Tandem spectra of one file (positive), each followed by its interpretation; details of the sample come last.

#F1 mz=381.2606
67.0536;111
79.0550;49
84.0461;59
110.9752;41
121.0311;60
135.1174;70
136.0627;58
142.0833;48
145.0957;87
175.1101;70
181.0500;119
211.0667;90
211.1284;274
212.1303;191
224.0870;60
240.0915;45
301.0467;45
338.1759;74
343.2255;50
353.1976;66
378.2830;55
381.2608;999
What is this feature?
Tentative composition C20H38NaO5+. A better scan would help confirm this. tR 468 s.

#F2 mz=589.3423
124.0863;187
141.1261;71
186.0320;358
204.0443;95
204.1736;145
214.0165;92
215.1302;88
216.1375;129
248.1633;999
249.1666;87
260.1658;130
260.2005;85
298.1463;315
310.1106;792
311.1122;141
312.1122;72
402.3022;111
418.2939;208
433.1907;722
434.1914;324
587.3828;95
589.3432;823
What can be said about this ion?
C31H49N4O5S+; most likely C31H48N4O5S as [M+H]+. No structure assigned. Confidence 0.77. tR 470 s.
Peak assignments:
589.3432 C31H49N4O5S+ (precursor)
418.2939 C25H40NO4+
402.3022 C22H44NO3S+
310.1106 C15H20NO4S+
298.1463 C15H24NO3S+
260.2005 C17H26NO+
248.1633 C15H22NO2+
216.1375 C14H18NO+
214.0165 C8H8NO4S+
204.1736 C14H22N+
186.0320 C6H8N3O2S+
124.0863 C6H10N3+

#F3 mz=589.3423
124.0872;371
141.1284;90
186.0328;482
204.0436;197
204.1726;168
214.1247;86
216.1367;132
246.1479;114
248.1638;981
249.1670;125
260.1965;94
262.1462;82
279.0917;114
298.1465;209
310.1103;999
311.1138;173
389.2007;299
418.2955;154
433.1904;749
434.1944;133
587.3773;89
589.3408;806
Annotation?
C31H49N4O5S+; most likely C31H48N4O5S as [M+H]+. No structure assigned. Confidence 0.77. tR 471 s.
Peak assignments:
589.3408 C31H49N4O5S+ (precursor)
433.1904 C21H29N4O4S+
389.2007 C20H29N4O2S+
310.1103 C15H20NO4S+
298.1465 C15H24NO3S+
262.1462 C12H24NO3S+
260.1965 C12H26N3O3+
248.1638 C15H22NO2+
246.1479 C15H20NO2+
214.1247 C11H20NOS+
124.0872 C6H10N3+

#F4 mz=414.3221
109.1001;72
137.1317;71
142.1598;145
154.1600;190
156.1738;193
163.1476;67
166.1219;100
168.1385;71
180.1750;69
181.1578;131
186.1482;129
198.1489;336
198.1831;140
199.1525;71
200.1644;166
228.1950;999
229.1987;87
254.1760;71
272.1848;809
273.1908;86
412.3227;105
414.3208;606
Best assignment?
Small ions: 168.1385 C10H18NO+, 163.1476 C12H19+, 156.1738 C10H22N+, 137.1317 C10H17+, 109.1001 C8H13+. Formula candidates: C23H44NO5+, score 0.38. tR 472 s.

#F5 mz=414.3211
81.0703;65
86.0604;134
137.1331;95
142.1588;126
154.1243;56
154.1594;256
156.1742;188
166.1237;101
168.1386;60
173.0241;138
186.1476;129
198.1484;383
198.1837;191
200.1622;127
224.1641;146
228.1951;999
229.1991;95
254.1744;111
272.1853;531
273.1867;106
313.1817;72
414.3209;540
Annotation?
Formula candidates: C23H44NO5+, score 0.56. The first would be C23H43NO5 as [M+H]+. Under C23H44NO5+: peaks explained: 272.1853 C14H26NO4+, 254.1744 C14H24NO3+, 228.1951 C13H26NO2+, 224.1641 C13H22NO2+, 198.1837 C12H24NO+, 198.1484 C11H20NO2+, 186.1476 C10H20NO2+, 168.1386 C10H18NO+, 156.1742 C10H22N+, 154.1594 C10H20N+, 142.1588 C9H20N+, 137.1331 C10H17+, 86.0604 C4H8NO+, 81.0703 C6H9+. tR 473 s.

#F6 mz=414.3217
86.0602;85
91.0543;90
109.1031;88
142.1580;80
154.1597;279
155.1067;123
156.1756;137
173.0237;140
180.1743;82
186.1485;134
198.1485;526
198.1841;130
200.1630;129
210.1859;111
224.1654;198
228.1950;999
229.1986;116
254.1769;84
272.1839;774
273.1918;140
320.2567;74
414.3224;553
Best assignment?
Small ions: 155.1067 C9H15O2+, 142.1580 C9H20N+, 91.0543 C7H7+, 86.0602 C4H8NO+. Formula candidates: C23H44NO5+, score 0.43. tR 476 s.

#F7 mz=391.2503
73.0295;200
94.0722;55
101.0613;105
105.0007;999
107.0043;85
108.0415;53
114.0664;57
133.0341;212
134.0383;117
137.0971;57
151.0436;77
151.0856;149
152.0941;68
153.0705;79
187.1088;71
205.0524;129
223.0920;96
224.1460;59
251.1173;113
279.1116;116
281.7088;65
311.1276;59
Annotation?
Tentative composition C20H39O5S+. Confidence 0.58. tR 477 s.
Peak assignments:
205.0524 C8H13O4S+
105.0007 C3H5O2S+
Structure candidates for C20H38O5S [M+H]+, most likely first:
CCCCCCCCCCCCOC(=O)CCSCCC(=O)OCCO (0.34)
something else (0.66)

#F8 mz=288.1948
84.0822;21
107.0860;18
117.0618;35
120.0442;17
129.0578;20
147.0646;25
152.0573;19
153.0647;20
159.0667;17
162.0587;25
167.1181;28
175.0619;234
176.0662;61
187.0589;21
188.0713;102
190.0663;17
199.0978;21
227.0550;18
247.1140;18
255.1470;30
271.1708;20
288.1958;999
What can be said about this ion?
Composition C18H26NO2+; not identified further. tR 477 s.

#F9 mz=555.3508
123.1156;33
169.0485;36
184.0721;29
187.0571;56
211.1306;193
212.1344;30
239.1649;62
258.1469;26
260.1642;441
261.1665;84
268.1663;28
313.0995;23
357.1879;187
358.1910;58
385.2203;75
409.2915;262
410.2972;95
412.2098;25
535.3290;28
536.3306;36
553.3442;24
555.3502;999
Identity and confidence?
Composition C28H52NaO9+; not identified further. Class: Fatty Acyls. Confidence 0.97. tR 479 s.
Peak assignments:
555.3502 C28H52NaO9+ (precursor)
409.2915 C22H42NaO5+
239.1649 C14H23O3+
211.1306 C10H20NaO3+
187.0571 C6H12NaO5+
169.0485 C8H9O4+
123.1156 C9H15+

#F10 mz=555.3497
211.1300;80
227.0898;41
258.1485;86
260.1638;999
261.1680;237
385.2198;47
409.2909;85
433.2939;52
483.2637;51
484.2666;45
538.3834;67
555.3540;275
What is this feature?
Tentative composition C28H52NaO9+. A better scan would help confirm this. tR 485 s.

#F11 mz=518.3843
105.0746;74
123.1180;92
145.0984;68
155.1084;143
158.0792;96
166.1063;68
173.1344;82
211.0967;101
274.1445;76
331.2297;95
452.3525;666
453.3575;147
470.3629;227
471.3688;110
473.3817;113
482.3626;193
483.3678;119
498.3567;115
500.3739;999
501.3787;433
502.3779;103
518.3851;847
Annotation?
Losses from the precursor: H2O to 500.3739, 2 H2O to 482.3626. Formula candidates: C31H52NO5+, score 0.80. Under C31H52NO5+: fragment formulas: 500.3739 C31H50NO4+, 482.3626 C31H48NO3+, 470.3629 C30H48NO3+, 452.3525 C30H46NO2+, 274.1445 C16H20NO3+, 211.0967 C11H15O4+, 166.1063 C6H16NO4+. tR 495 s.

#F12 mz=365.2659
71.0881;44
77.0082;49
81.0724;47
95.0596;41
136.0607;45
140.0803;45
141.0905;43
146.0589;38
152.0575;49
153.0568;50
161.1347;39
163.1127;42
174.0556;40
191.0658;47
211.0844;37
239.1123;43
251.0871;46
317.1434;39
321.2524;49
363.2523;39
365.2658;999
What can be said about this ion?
Tentative composition C20H38NaO4+. This ion alone may not settle the call. tR 499 s.

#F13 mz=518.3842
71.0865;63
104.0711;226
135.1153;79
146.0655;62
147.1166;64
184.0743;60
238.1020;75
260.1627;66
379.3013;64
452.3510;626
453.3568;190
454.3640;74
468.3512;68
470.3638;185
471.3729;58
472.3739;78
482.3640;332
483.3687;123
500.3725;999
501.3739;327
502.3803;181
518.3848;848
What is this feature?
Losses from the precursor: H2O to 500.3725, 2 H2O to 482.3640. Small ions: 147.1166 C11H15+, 104.0711 C4H10NO2+. tR 500 s.

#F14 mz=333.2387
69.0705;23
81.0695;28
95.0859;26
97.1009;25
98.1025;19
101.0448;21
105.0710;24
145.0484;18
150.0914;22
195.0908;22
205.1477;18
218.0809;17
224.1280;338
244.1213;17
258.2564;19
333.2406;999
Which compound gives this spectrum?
Composition C19H34NaO3+; not identified further. This ion alone may not settle the call. tR 501 s.

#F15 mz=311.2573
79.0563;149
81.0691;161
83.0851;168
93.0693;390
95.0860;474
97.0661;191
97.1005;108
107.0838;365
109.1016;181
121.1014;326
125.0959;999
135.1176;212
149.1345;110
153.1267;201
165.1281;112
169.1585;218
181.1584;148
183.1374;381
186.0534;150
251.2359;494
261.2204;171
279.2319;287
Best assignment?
Likely the lipid FA 18:2;O methyl ester (C19H34O3, [M+H]+). Confidence 0.84. tR 502 s.
Peak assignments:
279.2319 C18H31O2+ loss of CH4O
261.2204 C18H29O+ loss of CH6O2
251.2359 C17H31O+ loss of C2H4O2
183.1374 C11H19O2+
181.1584 C12H21O+
169.1585 C11H21O+
153.1267 C10H17O+
125.0959 C8H13O+
121.1014 C9H13+
109.1016 C8H13+
97.1005 C7H13+
95.0860 C7H11+
93.0693 C7H9+
83.0851 C6H11+
81.0691 C6H9+

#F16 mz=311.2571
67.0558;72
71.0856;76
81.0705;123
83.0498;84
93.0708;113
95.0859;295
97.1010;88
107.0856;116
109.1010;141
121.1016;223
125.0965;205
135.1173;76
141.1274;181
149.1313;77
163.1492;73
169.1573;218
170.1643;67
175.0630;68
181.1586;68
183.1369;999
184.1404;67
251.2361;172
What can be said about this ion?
C19H35O3+; most likely C19H34O3 as [M+H]+. No structure assigned. Confidence 0.73. tR 503 s.
Peak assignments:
251.2361 C17H31O+ loss of C2H4O2
183.1369 C11H19O2+
181.1586 C12H21O+
169.1573 C11H21O+
149.1313 C11H17+
141.1274 C9H17O+
135.1173 C10H15+
125.0965 C8H13O+
121.1016 C9H13+
109.1010 C8H13+
107.0856 C8H11+
97.1010 C7H13+
95.0859 C7H11+
83.0498 C5H7O+
81.0705 C6H9+
71.0856 C5H11+

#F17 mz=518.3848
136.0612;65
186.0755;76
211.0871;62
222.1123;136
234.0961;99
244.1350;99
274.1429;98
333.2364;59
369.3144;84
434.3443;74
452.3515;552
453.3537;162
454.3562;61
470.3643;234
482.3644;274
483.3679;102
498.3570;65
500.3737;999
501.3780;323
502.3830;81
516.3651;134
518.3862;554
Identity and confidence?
Losses from the precursor: H2O to 500.3737, 2 H2O to 482.3644. Formula candidates: C31H52NO5+, score 0.83. Under C31H52NO5+: fragments: 500.3737 C31H50NO4+, 482.3644 C31H48NO3+, 470.3643 C30H48NO3+, 452.3515 C30H46NO2+, 369.3144 C26H41O+, 274.1429 C16H20NO3+, 222.1123 C12H16NO3+, 186.0755 C8H12NO4+. tR 506 s.

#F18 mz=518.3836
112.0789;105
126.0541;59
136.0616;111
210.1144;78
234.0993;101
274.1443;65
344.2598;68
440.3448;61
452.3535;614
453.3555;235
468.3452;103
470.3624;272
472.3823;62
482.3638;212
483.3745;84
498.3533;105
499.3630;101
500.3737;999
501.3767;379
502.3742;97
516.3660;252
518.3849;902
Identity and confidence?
Tentative composition C31H52NO5+. A better scan would help confirm this. Confidence 0.52. tR 508 s.
Peak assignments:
518.3849 C31H52NO5+ (precursor)
500.3737 C31H50NO4+ loss of H2O
499.3630 C31H49NO4+•
482.3638 C31H48NO3+ loss of 2 H2O
470.3624 C30H48NO3+ loss of CH4O2
468.3452 C30H46NO3+ loss of CH6O2
452.3535 C30H46NO2+ loss of CH6O3
274.1443 C16H20NO3+
126.0541 C6H8NO2+

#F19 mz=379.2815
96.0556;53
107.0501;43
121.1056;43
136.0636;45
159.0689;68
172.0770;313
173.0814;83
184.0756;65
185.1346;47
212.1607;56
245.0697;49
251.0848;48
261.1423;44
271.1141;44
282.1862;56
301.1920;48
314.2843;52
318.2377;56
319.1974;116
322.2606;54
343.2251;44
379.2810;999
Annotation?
Composition C21H40NaO4+; not identified further. This ion alone may not settle the call. tR 511 s.

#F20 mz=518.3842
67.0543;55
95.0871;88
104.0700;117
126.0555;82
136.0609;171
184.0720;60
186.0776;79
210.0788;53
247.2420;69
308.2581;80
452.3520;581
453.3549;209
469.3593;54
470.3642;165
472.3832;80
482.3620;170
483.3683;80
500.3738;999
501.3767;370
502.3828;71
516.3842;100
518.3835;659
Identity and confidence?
Tentative composition C31H52NO5+. A better scan would help confirm this. Confidence 0.71. tR 513 s.
Peak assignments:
518.3835 C31H52NO5+ (precursor)
500.3738 C31H50NO4+ loss of H2O
482.3620 C31H48NO3+ loss of 2 H2O
470.3642 C30H48NO3+ loss of CH4O2
452.3520 C30H46NO2+ loss of CH6O3
308.2581 C19H34NO2+
247.2420 C18H31+
136.0609 C4H10NO4+
126.0555 C6H8NO2+
104.0700 C4H10NO2+
67.0543 C5H7+

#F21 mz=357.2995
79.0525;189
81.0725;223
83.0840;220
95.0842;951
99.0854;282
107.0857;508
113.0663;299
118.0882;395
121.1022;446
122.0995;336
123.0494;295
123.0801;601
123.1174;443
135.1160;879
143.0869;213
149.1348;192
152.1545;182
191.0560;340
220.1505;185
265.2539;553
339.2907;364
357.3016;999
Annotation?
Composition C21H41O4+; not identified further. tR 514 s.

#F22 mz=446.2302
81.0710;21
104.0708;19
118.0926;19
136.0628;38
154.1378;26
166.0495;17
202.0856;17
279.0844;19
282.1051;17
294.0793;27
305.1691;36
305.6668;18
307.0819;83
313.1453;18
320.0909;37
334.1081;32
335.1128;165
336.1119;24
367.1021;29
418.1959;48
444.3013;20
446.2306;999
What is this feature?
Small ions: 104.0708 C4H10NO2+. tR 516 s.

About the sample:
Organism: Pseudomonas aeruginosa
Mass spectrometer: impact
Porcine gastric mucin % w/v: 0.5
Medium: Soothill artificial sputum medium
Setting: static 24-well plate, 37 C
Time: 72 h
Strain: PAO1
Data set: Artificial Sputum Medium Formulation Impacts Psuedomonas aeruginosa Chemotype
